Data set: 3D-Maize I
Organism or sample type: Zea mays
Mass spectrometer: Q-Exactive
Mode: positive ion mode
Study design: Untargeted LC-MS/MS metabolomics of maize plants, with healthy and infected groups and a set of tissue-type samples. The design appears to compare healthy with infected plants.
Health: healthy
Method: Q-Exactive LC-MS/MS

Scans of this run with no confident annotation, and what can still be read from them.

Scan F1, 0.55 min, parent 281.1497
{"peak_mz": [102.055, 107.050, 111.008, 120.081, 125.000, 130.050, 133.065, 134.005, 134.060, 137.060, 139.003, 148.076, 157.013, 158.005, 175.024, 176.070, 180.066, 181.069, 184.992, 186.991, 193.997, 205.002, 230.982, 235.144, 236.148, 248.992, 255.017, 281.149], "relInt": [0.013, 0.014, 0.015, 0.008, 0.030, 0.008, 0.010, 0.010, 0.070, 0.011, 0.060, 0.009, 0.060, 0.016, 0.007, 0.025, 0.122, 0.013, 0.010, 0.031, 0.009, 0.033, 0.018, 0.216, 0.045, 0.026, 0.007, 1.000], "assignment": ["C4H8NO2+ (loss of C10H13NO2)", "C7H7O+ (loss of C7H14N2O3)", "C5H3O3+ (loss of C9H18N2O)", "", "", "", "C9H9O+ (loss of C5H12N2O3)", "", "C8H8NO+ (loss of C6H13NO3)", "C8H9O2+ (loss of C6H12N2O2)", "", "C9H10NO+ (loss of C5H11NO3)", "", "", "", "C10H10NO2+ (loss of C4H11NO2)", "C9H10NO3+ (loss of C5H11NO)", "", "", "", "", "", "", "C13H19N2O2+ (loss of CH2O2)", "", "", "", "C14H21N2O4+ (precursor)"]}
Best ion formula, uncertain: C14H21N2O4+. (p = 0.81)

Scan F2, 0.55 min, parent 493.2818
{"peak_mz": [84.081, 98.097, 100.076, 112.112, 119.049, 120.057, 120.081, 129.139, 155.118, 156.123, 166.050, 166.086, 212.176, 214.192, 229.206, 251.070, 252.078, 253.089, 265.086, 266.089, 322.144, 419.198, 450.238, 464.254, 465.261, 476.254, 477.268, 493.281], "relInt": [0.036, 0.092, 0.058, 0.072, 0.096, 0.062, 0.070, 0.047, 0.214, 0.023, 0.039, 0.059, 0.045, 0.053, 0.117, 0.136, 0.029, 0.022, 0.331, 0.079, 0.048, 0.044, 0.059, 0.076, 0.035, 0.055, 0.023, 1.000], "assignment": ["C5H10N+", "C6H12N+", "C5H10NO+", "C7H14N+", "C8H7O+", "C8H8O+•", "C8H10N+", "C7H17N2+", "C8H15N2O+", "", "C8H8NO3+", "C9H12NO2+", "C11H22N3O+", "C11H24N3O+", "", "C16H11O3+", "C14H10N3O2+", "", "C17H13O3+", "", "C20H20NO3+ (loss of C8H17N3O)", "C25H27N2O4+ (loss of C3H10N2)", "C26H32N3O4+ (loss of C2H5N)", "C27H34N3O4+ (loss of CH3N)", "", "C28H34N3O4+ (loss of NH3)", "", "C28H37N4O4+ (precursor)"]}
Tentatively O=C1CC2NCCCNCCCCN(CCCN1)C(=O)C1c3c(cccc32)OC1c1ccc(O)cc1 or a related isomer (C28H36N4O4, [M+H]+). (p = 0.51).
Structure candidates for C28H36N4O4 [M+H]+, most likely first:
0.27 O=C1C2c3cc(ccc3OC2c2ccc(O)cc2)C2CC(O)=NCCCN1CCCCNCCCN2
0.15 O=C1CC2NCCCNCCCCN(CCCN1)C(=O)C=Cc1ccc(O)c(c1)Oc1ccc2cc1
0.14 O=C1CC2NCCCNCCCCN(CCCN1)C(=O)C1c3c(cccc32)OC1c1ccc(O)cc1
0.44 not listed

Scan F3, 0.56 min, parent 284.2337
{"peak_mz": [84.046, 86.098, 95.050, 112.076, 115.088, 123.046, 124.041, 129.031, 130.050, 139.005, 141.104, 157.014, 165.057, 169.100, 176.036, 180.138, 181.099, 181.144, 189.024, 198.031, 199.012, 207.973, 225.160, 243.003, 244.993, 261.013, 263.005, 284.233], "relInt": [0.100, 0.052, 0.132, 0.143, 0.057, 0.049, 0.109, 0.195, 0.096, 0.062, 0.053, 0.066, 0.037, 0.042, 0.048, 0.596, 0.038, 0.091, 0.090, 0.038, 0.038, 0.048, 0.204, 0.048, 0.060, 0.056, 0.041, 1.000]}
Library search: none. No confident formula. Neutral losses: C3H9N to 225.160. Small ions: 112.076 C6H10NO+, 95.050 C6H7O+.

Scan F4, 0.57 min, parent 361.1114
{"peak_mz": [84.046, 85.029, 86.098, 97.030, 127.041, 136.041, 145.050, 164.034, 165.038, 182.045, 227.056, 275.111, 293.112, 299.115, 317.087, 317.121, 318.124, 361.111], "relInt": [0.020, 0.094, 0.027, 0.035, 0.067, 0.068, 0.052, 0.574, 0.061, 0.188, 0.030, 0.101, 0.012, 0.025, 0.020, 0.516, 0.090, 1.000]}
Ion C13H22NaO10+, likely [M+Na]+ of C13H22O10; structure open.

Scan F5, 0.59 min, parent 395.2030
{"peak_mz": [86.098, 97.029, 98.061, 110.060, 132.102, 136.039, 140.071, 152.071, 166.088, 169.134, 180.066, 182.082, 184.063, 187.144, 211.144, 215.143, 233.149, 239.044, 257.150, 265.155, 295.165, 311.160, 312.163, 341.170, 342.180, 359.181, 360.186, 377.192], "relInt": [0.121, 0.071, 0.056, 0.079, 0.163, 0.102, 0.058, 0.057, 0.062, 0.062, 0.053, 0.047, 0.088, 0.061, 0.045, 0.117, 0.160, 0.052, 0.042, 0.046, 0.076, 1.000, 0.236, 0.199, 0.053, 0.150, 0.042, 0.102], "assignment": ["", "C5H5O2+", "C5H8NO+", "C6H8NO+", "C6H14NO2+", "C7H6NO2+", "C7H10NO2+", "C8H10NO2+", "", "C9H17N2O+", "C9H10NO3+", "C9H12NO3+", "", "C9H19N2O2+", "C11H19N2O2+ (loss of C5H12O7)", "C15H19O+ (loss of CH12N2O8)", "C10H21N2O4+ (loss of C6H10O5)", "", "C12H21N2O4+ (loss of C4H10O5)", "C14H21N2O3+ (loss of C2H10O6)", "C15H23N2O4+ (loss of CH8O5)", "C15H23N2O5+ (loss of CH8O4)", "", "C16H25N2O6+ (loss of 3 H2O)", "", "C16H27N2O7+ (loss of 2 H2O)", "", "C16H29N2O8+ (loss of H2O)"]}
Ion C16H31N2O9+, likely [M+H]+ of C16H30N2O9; structure open. Likely class: Carboxylic acids and derivatives. (p = 0.87)

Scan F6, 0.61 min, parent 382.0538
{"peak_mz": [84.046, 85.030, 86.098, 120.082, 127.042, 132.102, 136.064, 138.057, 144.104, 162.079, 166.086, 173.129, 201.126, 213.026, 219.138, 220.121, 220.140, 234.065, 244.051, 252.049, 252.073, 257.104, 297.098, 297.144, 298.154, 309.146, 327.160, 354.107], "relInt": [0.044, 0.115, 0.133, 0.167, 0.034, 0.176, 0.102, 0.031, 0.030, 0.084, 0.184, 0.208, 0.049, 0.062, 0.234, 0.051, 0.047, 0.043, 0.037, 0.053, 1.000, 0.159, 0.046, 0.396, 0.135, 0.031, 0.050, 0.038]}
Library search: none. No confident formula. Small ions: 173.129 C8H17N2O2+, 132.102 C6H14NO2+.

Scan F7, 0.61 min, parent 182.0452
{"peak_mz": [81.034, 83.050, 85.029, 87.045, 90.948, 99.044, 104.107, 111.044, 113.964, 119.050, 123.044, 126.055, 129.055, 131.974, 136.039, 136.076, 137.043, 141.959, 147.066, 155.975, 159.969, 164.034, 164.070, 165.038, 165.054, 165.102, 177.956, 182.044], "relInt": [0.050, 0.072, 0.070, 0.028, 0.043, 0.054, 0.229, 0.061, 0.600, 0.022, 0.046, 0.041, 0.045, 0.336, 0.820, 0.104, 0.067, 0.105, 0.030, 0.033, 0.156, 1.000, 0.023, 0.107, 0.041, 0.023, 0.022, 0.043], "assignment": ["C5H5O+ (loss of C3H3NO3)", "C5H7O+ (loss of C3HNO3)", "C4H5O2+ (loss of C4H3NO2)", "", "", "C5H7O2+ (loss of C3HNO2)", "", "C6H7O2+ (loss of C2HNO2)", "", "", "C7H7O2+ (loss of CHNO2)", "C6H8NO2+ (loss of C2O2)", "", "", "C7H6NO2+ (loss of CH2O2)", "", "", "", "", "", "", "C8H6NO3+ (loss of H2O)", "", "", "", "", "", "C8H8NO4+ (precursor)"]}
Likely DIBOA, O=C1C(O)Oc2ccccc2N1O (C8H7NO4, [M+H]+). (p = 0.73).
Structure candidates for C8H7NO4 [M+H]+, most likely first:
0.73 DIBOA, O=C1C(O)Oc2ccccc2N1O
0.04 O=C1Nc2ccc(O)cc2OC1O
0.23 not listed

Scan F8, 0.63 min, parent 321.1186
{"peak_mz": [81.034, 85.029, 87.008, 97.029, 99.045, 101.060, 102.064, 103.040, 105.020, 109.029, 110.033, 111.046, 127.039, 128.044, 145.050, 155.072, 157.088, 160.077, 181.088, 199.100, 213.042, 217.110, 231.050, 285.099, 303.112], "relInt": [0.492, 0.473, 0.129, 0.337, 0.303, 0.656, 0.026, 0.021, 0.063, 0.511, 0.020, 0.063, 1.000, 0.079, 0.023, 0.029, 0.058, 0.021, 0.061, 0.063, 0.067, 0.055, 0.183, 0.034, 0.064], "assignment": ["C5H5O+", "C4H5O2+", "C3H3O3+", "C5H5O2+", "C5H7O2+", "C5H9O2+", "", "", "", "C6H5O2+", "", "", "C6H7O3+ (loss of C7H14O6)", "", "", "", "", "", "", "", "", "", "C9H11O7+ (loss of C4H10O2)", "", ""]}
Ion C13H21O9+, likely [M+H]+ of C13H20O9; structure open. (p = 0.81)

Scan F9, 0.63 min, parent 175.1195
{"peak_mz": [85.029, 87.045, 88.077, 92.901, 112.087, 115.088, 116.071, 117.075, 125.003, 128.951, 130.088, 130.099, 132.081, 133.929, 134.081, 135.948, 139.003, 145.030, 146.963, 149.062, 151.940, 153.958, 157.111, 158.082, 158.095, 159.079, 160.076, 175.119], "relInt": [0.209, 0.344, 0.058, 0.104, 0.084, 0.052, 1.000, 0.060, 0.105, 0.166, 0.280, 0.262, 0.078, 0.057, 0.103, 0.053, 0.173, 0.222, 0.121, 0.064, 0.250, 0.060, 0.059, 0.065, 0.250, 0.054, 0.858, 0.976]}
Ion C6H15N4O2+, likely [M+H]+ of C6H14N4O2; structure open.

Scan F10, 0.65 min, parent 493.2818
{"peak_mz": [84.081, 98.097, 100.077, 112.113, 119.049, 120.058, 129.139, 155.118, 166.088, 169.136, 212.176, 214.191, 229.202, 251.070, 252.074, 253.090, 265.086, 266.089, 269.085, 322.143, 348.162, 419.196, 450.238, 451.252, 464.255, 465.257, 476.254, 493.281], "relInt": [0.038, 0.090, 0.057, 0.063, 0.105, 0.066, 0.041, 0.221, 0.021, 0.019, 0.041, 0.050, 0.125, 0.145, 0.022, 0.028, 0.354, 0.087, 0.018, 0.042, 0.021, 0.036, 0.059, 0.019, 0.089, 0.035, 0.050, 1.000], "assignment": ["C5H10N+", "C6H12N+", "", "C7H14N+", "C8H7O+", "C8H8O+•", "C7H17N2+", "C8H15N2O+", "", "", "C11H22N3O+", "C11H24N3O+", "C11H25N4O+", "C16H11O3+", "", "", "C17H13O3+", "", "", "", "C22H22NO3+ (loss of C6H15N3O)", "C25H27N2O4+ (loss of C3H10N2)", "C26H32N3O4+ (loss of C2H5N)", "", "C27H34N3O4+ (loss of CH3N)", "", "C28H34N3O4+ (loss of NH3)", "C28H37N4O4+ (precursor)"]}
Tentatively O=C1C2c3cc(ccc3OC2c2ccc(O)cc2)C2CC(O)=NCCCN1CCCCNCCCN2 or a related isomer (C28H36N4O4, [M+H]+). Likely class: 2-arylbenzofuran flavonoids. (p = 0.52).
Structure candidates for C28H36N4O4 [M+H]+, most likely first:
0.35 O=C1C2c3cc(ccc3OC2c2ccc(O)cc2)C2CC(O)=NCCCN1CCCCNCCCN2
0.12 O=C1CC2NCCCNCCCCN(CCCN1)C(=O)C=Cc1ccc(O)c(c1)Oc1ccc2cc1
0.11 O=C1CC2NCCCNCCCCN(CCCN1)C(=O)C1c3c(cccc32)OC1c1ccc(O)cc1
0.06 O=C1CC2NCCCCNCCCN(CCCN1)C(=O)C1c3cc2ccc3OC1c1ccc(O)cc1
0.36 not listed

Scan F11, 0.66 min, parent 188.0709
{"peak_mz": [84.045, 85.029, 86.097, 87.045, 98.976, 111.008, 116.986, 118.065, 121.966, 130.050, 130.086, 132.102, 139.003, 142.065, 143.118, 144.081, 146.060, 147.033, 147.064, 155.047, 157.013, 158.997, 164.052, 165.043, 170.060, 176.052, 177.007, 188.071], "relInt": [0.053, 0.070, 0.102, 0.366, 0.034, 0.068, 0.030, 0.226, 0.034, 0.083, 0.134, 0.061, 0.336, 0.027, 0.060, 0.197, 1.000, 0.051, 0.099, 0.197, 0.154, 0.056, 0.083, 0.073, 0.064, 0.075, 0.044, 0.322], "assignment": ["C4H6NO+ (loss of C7H4O)", "C4H5O2+ (loss of C7H5N)", "", "", "", "", "", "C8H8N+ (loss of C3H2O2)", "", "", "", "", "", "", "", "C10H10N+ (loss of CO2)", "C9H8NO+ (loss of C2H2O)", "", "", "", "", "", "", "", "C11H8NO+ (loss of H2O)", "", "", "C11H10NO2+ (precursor)"]}
Best ion formula, uncertain: C11H10NO2+. Possibly formed in the source. (p = 0.78)

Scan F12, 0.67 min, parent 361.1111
{"peak_mz": [85.029, 97.029, 113.058, 127.039, 136.039, 143.019, 145.050, 164.034, 165.038, 182.045, 183.048, 185.043, 227.053, 257.101, 271.043, 275.111, 276.112, 293.108, 299.110, 317.121, 318.124, 319.125, 361.111], "relInt": [0.027, 0.014, 0.015, 0.014, 0.037, 0.011, 0.017, 0.355, 0.039, 0.116, 0.016, 0.011, 0.024, 0.014, 0.010, 0.095, 0.011, 0.024, 0.022, 0.495, 0.088, 0.011, 1.000], "assignment": ["C4H5O2+", "", "", "", "", "", "", "", "", "", "", "", "C8H12NaO6+ (loss of C5H10O4)", "", "", "C10H20NaO7+ (loss of C3H2O3)", "", "", "C12H20NaO7+ (loss of CH2O3)", "C12H22NaO8+ (loss of CO2)", "", "", "C13H22NaO10+ (precursor)"]}
Ion C13H22NaO10+, likely [M+Na]+ of C13H22O10; structure open. (p = 0.81).
Structure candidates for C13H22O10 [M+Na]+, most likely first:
0.14 CC(O)C(C)OC1OC(COC(=O)CC(=O)O)C(O)C(O)C1O (in silico)
0.86 not listed

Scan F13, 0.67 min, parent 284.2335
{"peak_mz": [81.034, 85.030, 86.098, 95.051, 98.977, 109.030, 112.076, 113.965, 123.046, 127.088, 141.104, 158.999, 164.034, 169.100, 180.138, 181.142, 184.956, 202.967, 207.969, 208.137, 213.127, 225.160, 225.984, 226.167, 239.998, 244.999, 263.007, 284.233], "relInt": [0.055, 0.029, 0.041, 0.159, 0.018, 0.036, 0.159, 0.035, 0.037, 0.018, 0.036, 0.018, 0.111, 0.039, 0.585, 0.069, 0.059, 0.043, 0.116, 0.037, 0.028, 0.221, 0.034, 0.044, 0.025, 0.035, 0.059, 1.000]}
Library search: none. Tentative formulas, best first: C15H30N3O2+ (33% of fragment height). Neutral losses: C3H9N to 225.160. Small ions: 112.076 C6H10NO+, 81.034 C5H5O+.

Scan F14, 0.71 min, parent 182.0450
{"peak_mz": [81.034, 83.050, 85.029, 99.045, 104.107, 111.044, 113.964, 129.055, 131.974, 136.039, 136.075, 137.043, 141.959, 149.066, 155.070, 159.969, 164.034, 165.038, 182.045], "relInt": [0.048, 0.030, 0.033, 0.024, 0.101, 0.029, 0.266, 0.025, 0.140, 0.814, 0.035, 0.069, 0.044, 0.021, 0.021, 0.062, 1.000, 0.112, 0.044], "assignment": ["C5H5O+ (loss of C3H3NO3)", "", "", "", "", "", "", "", "", "C7H6NO2+ (loss of CH2O2)", "", "", "", "", "", "", "C8H6NO3+ (loss of H2O)", "", "C8H8NO4+ (precursor)"]}
Likely DIBOA, O=C1C(O)Oc2ccccc2N1O (C8H7NO4, [M+H]+). (p = 0.75).
Structure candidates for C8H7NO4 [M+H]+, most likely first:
0.75 DIBOA, O=C1C(O)Oc2ccccc2N1O
0.04 O=C1Nc2ccc(O)cc2OC1O
0.21 not listed

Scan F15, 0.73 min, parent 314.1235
{"peak_mz": [79.056, 81.035, 81.071, 85.030, 97.029, 102.092, 103.040, 107.050, 109.030, 122.028, 127.041, 145.051, 152.071, 153.055, 153.076, 166.088, 171.114, 194.081, 195.066, 195.083, 199.110, 213.126, 216.127, 218.085, 245.001, 260.096, 263.009, 273.944], "relInt": [0.056, 0.020, 0.365, 0.399, 0.209, 0.122, 0.032, 0.023, 0.075, 0.041, 0.141, 0.088, 1.000, 0.266, 0.093, 0.104, 0.025, 0.343, 0.228, 0.034, 0.021, 0.026, 0.066, 0.108, 0.021, 0.061, 0.041, 0.026], "assignment": ["", "", "C6H9+", "", "C5H5O2+", "C5H12NO+", "", "", "", "", "", "", "C8H10NO2+ (loss of C6H10O5)", "C8H9O3+ (loss of C6H11NO4)", "", "", "", "C10H12NO3+ (loss of C4H8O4)", "C10H11O4+ (loss of C4H9NO3)", "", "", "", "", "", "", "", "", ""]}
Ion C14H20NO7+, likely [M+H]+ of C14H19NO7; structure open. (p = 0.89).
Structure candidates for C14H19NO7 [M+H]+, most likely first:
0.20 O=C1C2CC=CCC2C(=O)N1C1OC(CO)C(O)C(O)C1O (in silico)
0.80 not listed

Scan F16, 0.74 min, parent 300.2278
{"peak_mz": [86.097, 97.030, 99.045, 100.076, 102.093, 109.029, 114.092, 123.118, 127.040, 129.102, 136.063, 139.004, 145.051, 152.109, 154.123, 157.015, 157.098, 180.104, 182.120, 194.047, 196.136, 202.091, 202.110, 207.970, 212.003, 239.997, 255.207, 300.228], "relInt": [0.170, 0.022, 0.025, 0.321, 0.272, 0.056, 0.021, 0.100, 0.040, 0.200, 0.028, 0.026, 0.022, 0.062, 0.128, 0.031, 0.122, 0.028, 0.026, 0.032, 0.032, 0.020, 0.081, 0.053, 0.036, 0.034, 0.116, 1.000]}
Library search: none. No confident formula. Neutral losses: CH3NO to 255.207. Small ions: 157.098 C7H13N2O2+, 154.123 C9H16NO+, 129.102 C6H13N2O+, 100.076 C5H10NO+, 86.097 C5H12N+.

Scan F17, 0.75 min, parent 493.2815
{"peak_mz": [84.082, 98.097, 100.076, 112.112, 119.049, 120.057, 129.139, 155.118, 169.136, 212.176, 214.192, 229.202, 230.209, 251.070, 252.074, 253.087, 265.086, 266.089, 269.086, 322.149, 419.205, 450.238, 451.249, 464.255, 465.258, 476.255, 477.265, 493.281], "relInt": [0.038, 0.087, 0.059, 0.060, 0.100, 0.070, 0.038, 0.199, 0.019, 0.036, 0.046, 0.118, 0.019, 0.136, 0.026, 0.024, 0.333, 0.075, 0.018, 0.041, 0.029, 0.053, 0.019, 0.079, 0.038, 0.049, 0.019, 1.000], "assignment": ["C5H10N+", "C6H12N+", "C5H10NO+", "C7H14N+", "C8H7O+", "C8H8O+•", "C7H17N2+", "C8H15N2O+", "", "C11H22N3O+", "C11H24N3O+", "C11H25N4O+", "", "C16H11O3+", "", "C16H13O3+", "C17H13O3+", "", "", "", "", "C26H32N3O4+ (loss of C2H5N)", "", "C27H34N3O4+ (loss of CH3N)", "", "C28H34N3O4+ (loss of NH3)", "", "C28H37N4O4+ (precursor)"]}
Tentatively O=C1C2c3cc(ccc3OC2c2ccc(O)cc2)C2CC(O)=NCCCN1CCCCNCCCN2 or a related isomer (C28H36N4O4, [M+H]+). Likely class: 2-arylbenzofuran flavonoids. (p = 0.52).
Structure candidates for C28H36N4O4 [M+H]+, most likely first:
0.35 O=C1C2c3cc(ccc3OC2c2ccc(O)cc2)C2CC(O)=NCCCN1CCCCNCCCN2
0.12 O=C1CC2NCCCNCCCCN(CCCN1)C(=O)C=Cc1ccc(O)c(c1)Oc1ccc2cc1
0.11 O=C1CC2NCCCNCCCCN(CCCN1)C(=O)C1c3c(cccc32)OC1c1ccc(O)cc1
0.06 O=C1CC2NCCCCNCCCN(CCCN1)C(=O)C1c3cc2ccc3OC1c1ccc(O)cc1
0.36 not listed

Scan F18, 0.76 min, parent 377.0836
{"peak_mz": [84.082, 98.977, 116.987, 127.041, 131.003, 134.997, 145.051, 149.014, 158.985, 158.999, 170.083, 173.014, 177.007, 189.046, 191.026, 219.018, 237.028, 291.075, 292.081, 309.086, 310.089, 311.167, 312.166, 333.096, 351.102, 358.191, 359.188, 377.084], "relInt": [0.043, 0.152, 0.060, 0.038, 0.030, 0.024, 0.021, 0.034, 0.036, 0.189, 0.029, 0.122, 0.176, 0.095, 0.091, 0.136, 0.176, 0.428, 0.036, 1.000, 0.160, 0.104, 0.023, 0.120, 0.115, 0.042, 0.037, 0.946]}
The ion is C16H18NaO9+. A better scan would help confirm this. Much of the strong signal is not assigned to this ion.

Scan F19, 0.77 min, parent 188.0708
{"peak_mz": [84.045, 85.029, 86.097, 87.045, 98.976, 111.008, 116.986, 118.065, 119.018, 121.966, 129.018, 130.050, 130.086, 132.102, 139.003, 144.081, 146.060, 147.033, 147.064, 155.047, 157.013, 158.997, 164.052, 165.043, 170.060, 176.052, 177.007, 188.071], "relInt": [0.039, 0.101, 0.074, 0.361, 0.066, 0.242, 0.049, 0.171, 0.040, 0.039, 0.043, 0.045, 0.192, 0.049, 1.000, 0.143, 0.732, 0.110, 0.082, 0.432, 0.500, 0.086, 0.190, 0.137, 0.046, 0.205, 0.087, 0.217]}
Best ion formula, uncertain: C11H10NO2+. Possibly formed in the source. Much of the strong signal is not assigned to this ion.
